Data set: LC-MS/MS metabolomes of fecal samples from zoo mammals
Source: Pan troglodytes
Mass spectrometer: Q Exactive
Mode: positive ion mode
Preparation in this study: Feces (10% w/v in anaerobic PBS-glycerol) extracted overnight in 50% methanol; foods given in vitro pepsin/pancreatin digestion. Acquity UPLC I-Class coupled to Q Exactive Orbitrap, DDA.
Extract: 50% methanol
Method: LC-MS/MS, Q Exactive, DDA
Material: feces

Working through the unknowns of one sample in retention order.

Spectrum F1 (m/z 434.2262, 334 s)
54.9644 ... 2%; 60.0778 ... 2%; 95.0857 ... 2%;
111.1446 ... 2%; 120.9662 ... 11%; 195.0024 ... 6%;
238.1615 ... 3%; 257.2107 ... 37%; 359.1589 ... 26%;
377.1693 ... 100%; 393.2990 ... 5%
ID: A weak lead: LPE 13:0, C18H38NO7P, [M+Na]+. Another ion of the same compound would help confirm this. Confidence 0.60.
Peaks: 377.1693 C15H31NaO7P+ loss of C3H7N; 359.1589 C15H29NaO6P+ loss of C3H9NO; 257.2107 C15H29O3+; 195.0024 C3H9NaO6P+

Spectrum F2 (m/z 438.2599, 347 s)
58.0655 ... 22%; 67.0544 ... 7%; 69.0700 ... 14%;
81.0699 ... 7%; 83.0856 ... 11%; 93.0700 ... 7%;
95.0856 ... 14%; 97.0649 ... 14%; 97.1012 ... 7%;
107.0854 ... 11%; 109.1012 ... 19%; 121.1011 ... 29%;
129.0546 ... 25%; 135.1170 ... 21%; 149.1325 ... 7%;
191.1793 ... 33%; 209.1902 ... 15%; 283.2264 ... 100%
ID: Ranked ion formulas (unconfirmed): C20H41NO7P+ (100% of fragment height). Under C20H41NO7P+: peaks explained: 283.2264 C17H31O3+, 209.1902 C14H25O+, 191.1793 C14H23+, 149.1325 C11H17+, 135.1170 C10H15+, 129.0546 C6H9O3+, 121.1011 C9H13+, 109.1012 C8H13+, 107.0854 C8H11+, 97.1012 C7H13+, 97.0649 C6H9O+, 95.0856 C7H11+, 93.0700 C7H9+, 83.0856 C6H11+, 81.0699 C6H9+, 69.0700 C5H9+, 67.0544 C5H7+, 58.0655 C3H8N+.

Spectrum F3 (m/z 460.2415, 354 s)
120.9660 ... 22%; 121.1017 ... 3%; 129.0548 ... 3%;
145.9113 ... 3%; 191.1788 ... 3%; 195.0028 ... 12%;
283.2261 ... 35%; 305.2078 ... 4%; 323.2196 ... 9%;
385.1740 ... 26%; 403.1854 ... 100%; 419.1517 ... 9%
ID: Ranked ion formulas (unconfirmed): C20H40NNaO7P+ (79% of fragment height). If right, neutral C20H40NO7P, [M+Na]+. Under C20H40NNaO7P+: main product ions: 403.1854 C17H33NaO7P+, 385.1740 C17H31NaO6P+, 323.2196 C17H32NaO4+, 283.2261 C17H31O3+, 195.0028 C3H9NaO6P+.

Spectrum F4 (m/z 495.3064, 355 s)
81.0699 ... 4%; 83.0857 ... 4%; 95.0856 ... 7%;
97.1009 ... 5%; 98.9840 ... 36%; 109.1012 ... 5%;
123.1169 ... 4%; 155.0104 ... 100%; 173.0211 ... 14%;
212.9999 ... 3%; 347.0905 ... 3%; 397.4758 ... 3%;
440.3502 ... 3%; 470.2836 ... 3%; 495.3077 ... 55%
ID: Likely formula C24H47O8P ([M+H]+, ion C24H48O8P+). Likely class: Glycerophospholipids. Confidence 0.98.
Peaks: 495.3077 precursor; 173.0211 C3H10O6P+; 155.0104 C3H8O5P+; 109.1012 C8H13+; 98.9840 H4O4P+; 97.1009 C7H13+; 95.0856 C7H11+; 83.0857 C6H11+

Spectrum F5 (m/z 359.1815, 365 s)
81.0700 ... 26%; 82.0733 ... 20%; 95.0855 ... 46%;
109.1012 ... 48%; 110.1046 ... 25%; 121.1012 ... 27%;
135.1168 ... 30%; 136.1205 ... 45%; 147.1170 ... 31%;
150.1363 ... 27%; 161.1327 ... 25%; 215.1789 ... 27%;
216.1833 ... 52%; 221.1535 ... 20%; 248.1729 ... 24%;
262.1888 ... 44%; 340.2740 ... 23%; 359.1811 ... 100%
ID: Best ion formula, uncertain: C19H28NaO5+.

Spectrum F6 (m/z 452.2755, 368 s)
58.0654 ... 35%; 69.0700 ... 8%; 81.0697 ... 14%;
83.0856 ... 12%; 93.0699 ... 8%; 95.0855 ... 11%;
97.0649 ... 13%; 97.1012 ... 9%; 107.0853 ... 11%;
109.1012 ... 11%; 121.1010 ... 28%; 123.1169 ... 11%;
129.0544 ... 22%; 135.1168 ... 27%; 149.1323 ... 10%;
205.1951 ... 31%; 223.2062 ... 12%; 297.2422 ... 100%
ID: Likely formula C21H42NO7P ([M+H]+, ion C21H43NO7P+). This scan alone may not settle the call. Confidence 0.82.
Peaks: 297.2422 C18H33O3+; 223.2062 C15H27O+; 205.1951 C15H25+; 149.1323 C11H17+; 135.1168 C10H15+; 129.0544 C6H9O3+; 123.1169 C9H15+; 121.1010 C9H13+; 109.1012 C8H13+; 107.0853 C8H11+; 97.1012 C7H13+; 97.0649 C6H9O+; 95.0855 C7H11+; 93.0699 C7H9+; 83.0856 C6H11+; 81.0697 C6H9+; 69.0700 C5H9+; 58.0654 C3H8N+

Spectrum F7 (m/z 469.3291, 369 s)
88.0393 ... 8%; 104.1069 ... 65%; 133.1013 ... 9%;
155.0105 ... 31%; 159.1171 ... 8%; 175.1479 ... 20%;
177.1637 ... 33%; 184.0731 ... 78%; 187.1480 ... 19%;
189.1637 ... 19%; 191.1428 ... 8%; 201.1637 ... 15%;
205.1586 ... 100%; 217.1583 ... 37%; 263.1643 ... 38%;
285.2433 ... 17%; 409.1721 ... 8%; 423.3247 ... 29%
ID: Neutral losses: CH2O2 to 423.3247. Small ions: 159.1171 C12H15+, 133.1013 C10H13+, 104.1069 C5H14NO+, 88.0393 C3H6NO2+.

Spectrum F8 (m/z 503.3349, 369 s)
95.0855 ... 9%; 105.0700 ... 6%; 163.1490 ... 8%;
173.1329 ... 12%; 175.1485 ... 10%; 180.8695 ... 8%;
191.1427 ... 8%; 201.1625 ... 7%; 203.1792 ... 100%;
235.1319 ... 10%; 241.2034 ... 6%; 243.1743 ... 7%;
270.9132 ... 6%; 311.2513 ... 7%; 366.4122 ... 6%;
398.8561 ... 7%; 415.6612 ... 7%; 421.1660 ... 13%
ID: Likely formula C30H46O6 ([M+H]+, ion C30H47O6+). Confidence 0.77.
Peaks: 243.1743 C17H23O+; 235.1319 C14H19O3+; 203.1792 C15H23+; 191.1427 C13H19O+; 175.1485 C13H19+; 173.1329 C13H17+; 163.1490 C12H19+; 105.0700 C8H9+; 95.0855 C7H11+
Candidates for C30H46O6 [M+H]+, with the chance of each: Medicagenic acid, CC1(C)CCC2(C(=O)O)CCC3(C)C(=CCC4C5(C)CC(O)C(O)C(C)(C(=O)O)C5CCC43C)C2C1, p=30%; C=C(C)C1CCC2(C(=O)O)CCC3(C)C(CCC4C(C)(CC(=O)O)C(C(C)(C)C(=O)O)CCC43C)C12, p=4%; something else, p=66%

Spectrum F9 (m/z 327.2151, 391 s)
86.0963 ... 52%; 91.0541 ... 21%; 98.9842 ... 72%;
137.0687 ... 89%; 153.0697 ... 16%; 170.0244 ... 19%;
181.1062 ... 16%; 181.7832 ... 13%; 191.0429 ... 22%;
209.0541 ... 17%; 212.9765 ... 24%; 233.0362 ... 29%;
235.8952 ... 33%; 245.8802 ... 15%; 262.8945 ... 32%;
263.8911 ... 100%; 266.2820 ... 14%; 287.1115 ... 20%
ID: Small ions: 91.0541 C7H7+, 86.0963 C5H12N+.

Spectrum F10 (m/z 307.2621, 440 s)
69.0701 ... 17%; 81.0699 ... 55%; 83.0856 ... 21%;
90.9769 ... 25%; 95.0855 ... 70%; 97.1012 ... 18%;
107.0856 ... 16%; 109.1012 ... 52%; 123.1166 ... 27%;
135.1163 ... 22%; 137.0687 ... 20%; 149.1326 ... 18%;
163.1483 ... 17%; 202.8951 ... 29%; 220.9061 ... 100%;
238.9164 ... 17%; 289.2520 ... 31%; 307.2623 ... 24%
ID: Ion formula C20H35O2+; adduct and structure open. Confidence 1.00.
Peaks: 307.2623 precursor; 289.2520 C20H33O+ loss of H2O; 163.1483 C12H19+; 149.1326 C11H17+; 135.1163 C10H15+; 123.1166 C9H15+; 109.1012 C8H13+; 107.0856 C8H11+; 97.1012 C7H13+; 95.0855 C7H11+; 83.0856 C6H11+; 81.0699 C6H9+; 69.0701 C5H9+

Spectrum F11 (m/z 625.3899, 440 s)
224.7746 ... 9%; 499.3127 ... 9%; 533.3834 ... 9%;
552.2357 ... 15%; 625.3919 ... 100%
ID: Ion formula C32H58NaO10+; adduct and structure open. Another ion of the same compound would help confirm this.

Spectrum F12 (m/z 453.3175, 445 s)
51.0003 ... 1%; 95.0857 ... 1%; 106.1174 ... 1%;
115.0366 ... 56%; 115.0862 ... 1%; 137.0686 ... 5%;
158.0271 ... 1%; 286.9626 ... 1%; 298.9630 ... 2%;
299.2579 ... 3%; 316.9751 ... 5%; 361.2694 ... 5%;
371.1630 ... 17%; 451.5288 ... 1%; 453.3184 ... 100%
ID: Likely formula C24H46O6 ([M+Na]+, ion C24H46NaO6+). Confidence 0.70.
Peaks: 453.3184 precursor; 299.2579 C18H35O3+; 115.0366 C3H8NaO3+

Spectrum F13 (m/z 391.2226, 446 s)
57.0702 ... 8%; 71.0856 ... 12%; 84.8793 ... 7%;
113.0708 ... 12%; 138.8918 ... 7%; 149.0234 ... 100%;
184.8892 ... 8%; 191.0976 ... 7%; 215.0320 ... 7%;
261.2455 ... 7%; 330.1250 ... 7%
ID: Best ion formula, uncertain: C21H36KO4+. Another ion of the same compound would help confirm this.

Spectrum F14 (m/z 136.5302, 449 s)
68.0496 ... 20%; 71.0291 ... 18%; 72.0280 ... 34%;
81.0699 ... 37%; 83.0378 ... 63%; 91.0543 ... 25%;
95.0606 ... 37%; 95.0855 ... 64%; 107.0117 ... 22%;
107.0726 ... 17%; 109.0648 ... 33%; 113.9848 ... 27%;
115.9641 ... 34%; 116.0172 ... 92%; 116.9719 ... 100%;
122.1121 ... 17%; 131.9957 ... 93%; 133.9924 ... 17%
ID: No confident match or formula.

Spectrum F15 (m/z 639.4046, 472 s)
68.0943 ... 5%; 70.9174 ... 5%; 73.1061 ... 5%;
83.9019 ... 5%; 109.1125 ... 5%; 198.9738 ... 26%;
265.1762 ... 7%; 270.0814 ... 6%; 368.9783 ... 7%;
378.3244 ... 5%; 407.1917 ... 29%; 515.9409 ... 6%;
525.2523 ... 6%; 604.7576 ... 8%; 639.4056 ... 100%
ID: Best ion formula, uncertain: C33H60NaO10+. Another ion of the same compound would help confirm this.

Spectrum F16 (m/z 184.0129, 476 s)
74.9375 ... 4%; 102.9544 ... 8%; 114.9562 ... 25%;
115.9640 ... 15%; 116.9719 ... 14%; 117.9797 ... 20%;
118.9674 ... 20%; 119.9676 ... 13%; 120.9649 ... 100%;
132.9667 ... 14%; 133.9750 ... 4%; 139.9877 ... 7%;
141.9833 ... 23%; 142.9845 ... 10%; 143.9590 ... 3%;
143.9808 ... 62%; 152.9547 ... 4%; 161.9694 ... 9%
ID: Reads as inorganic or metal-containing ion. Confidence 0.80.

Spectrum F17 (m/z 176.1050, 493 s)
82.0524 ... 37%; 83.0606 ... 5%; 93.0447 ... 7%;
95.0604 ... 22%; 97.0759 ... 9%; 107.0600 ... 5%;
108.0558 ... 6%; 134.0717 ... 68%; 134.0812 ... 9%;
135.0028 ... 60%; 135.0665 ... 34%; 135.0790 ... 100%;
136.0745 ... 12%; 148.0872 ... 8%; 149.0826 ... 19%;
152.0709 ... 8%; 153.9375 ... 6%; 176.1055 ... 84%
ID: Small ions: 148.0872 C8H10N3+, 135.0665 C6H7N4+, 134.0812 C5H12NO3+, 108.0558 C5H6N3+, 107.0600 C6H7N2+, 97.0759 C5H9N2+, 83.0606 C4H7N2+.

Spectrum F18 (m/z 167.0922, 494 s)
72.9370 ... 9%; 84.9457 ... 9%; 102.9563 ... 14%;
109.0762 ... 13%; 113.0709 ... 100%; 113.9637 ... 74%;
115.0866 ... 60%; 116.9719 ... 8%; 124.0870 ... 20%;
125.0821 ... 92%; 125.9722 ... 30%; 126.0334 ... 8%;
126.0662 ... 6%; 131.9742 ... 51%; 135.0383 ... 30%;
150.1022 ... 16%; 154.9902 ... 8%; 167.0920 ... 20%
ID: Likely formula C7H10N4O ([M+H]+, ion C7H11N4O+).

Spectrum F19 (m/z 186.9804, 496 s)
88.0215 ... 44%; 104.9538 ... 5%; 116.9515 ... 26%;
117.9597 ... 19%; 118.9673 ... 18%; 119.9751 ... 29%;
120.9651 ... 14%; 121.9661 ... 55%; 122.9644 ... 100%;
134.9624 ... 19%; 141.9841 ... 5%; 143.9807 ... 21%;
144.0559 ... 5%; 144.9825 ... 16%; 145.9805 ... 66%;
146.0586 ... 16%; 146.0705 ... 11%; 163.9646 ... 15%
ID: Reads as inorganic or metal-containing ion. Confidence 0.80.

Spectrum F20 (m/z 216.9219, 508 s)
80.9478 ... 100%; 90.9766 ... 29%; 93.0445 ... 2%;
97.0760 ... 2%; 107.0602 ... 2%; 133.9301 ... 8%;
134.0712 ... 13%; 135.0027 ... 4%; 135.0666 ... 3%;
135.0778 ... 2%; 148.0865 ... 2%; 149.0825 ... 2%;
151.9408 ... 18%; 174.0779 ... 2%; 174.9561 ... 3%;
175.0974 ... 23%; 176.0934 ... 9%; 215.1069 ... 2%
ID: Reads as inorganic or metal-containing ion. Confidence 0.80.

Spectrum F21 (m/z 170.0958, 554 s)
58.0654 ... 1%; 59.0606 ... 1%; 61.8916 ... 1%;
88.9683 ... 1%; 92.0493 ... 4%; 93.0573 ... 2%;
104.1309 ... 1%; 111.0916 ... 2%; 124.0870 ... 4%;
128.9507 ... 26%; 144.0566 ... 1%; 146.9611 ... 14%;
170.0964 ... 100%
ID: Ion formula C12H12N+; adduct and structure open.

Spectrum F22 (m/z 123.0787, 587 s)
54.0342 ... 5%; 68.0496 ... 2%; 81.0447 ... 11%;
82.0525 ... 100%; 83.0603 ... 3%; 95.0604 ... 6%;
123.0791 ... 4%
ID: Small ions: 95.0604 C5H7N2+, 81.0447 C4H5N2+, 54.0342 C3H4N+.

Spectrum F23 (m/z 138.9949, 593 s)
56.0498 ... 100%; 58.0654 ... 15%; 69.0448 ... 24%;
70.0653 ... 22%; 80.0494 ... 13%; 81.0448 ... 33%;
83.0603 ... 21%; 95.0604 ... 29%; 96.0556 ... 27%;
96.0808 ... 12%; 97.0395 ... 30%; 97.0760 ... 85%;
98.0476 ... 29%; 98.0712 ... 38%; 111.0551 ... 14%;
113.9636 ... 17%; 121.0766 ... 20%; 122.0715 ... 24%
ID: Not annotated.

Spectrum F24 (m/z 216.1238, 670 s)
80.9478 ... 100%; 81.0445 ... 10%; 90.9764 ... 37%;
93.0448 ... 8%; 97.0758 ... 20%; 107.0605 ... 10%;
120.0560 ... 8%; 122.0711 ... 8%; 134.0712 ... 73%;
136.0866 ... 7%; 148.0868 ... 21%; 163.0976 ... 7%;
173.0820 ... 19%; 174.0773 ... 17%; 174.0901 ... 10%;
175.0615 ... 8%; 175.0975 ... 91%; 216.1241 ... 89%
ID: Ion formula C11H14N5+; adduct and structure open. Confidence 0.95.
Peaks: 216.1241 precursor; 175.0975 C9H11N4+ loss of C2H3N; 174.0773 C8H8N5+ loss of C3H6; 173.0820 C9H9N4+ loss of C2H5N; 163.0976 C8H11N4+ loss of C3H3N; 148.0868 C8H10N3+ loss of C3H4N2; 136.0866 C7H10N3+ loss of C4H4N2; 134.0712 C7H8N3+ loss of C4H6N2; 122.0711 C6H8N3+ loss of C5H6N2; 120.0560 C6H6N3+ loss of C5H8N2; 107.0605 C6H7N2+; 97.0758 C5H9N2+; 93.0448 C5H5N2+; 81.0445 C4H5N2+

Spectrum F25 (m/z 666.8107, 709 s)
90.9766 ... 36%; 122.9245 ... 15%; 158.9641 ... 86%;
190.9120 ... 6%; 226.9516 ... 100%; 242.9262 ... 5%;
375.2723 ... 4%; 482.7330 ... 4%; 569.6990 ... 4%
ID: Reads as inorganic or metal-containing ion. Confidence 0.80.
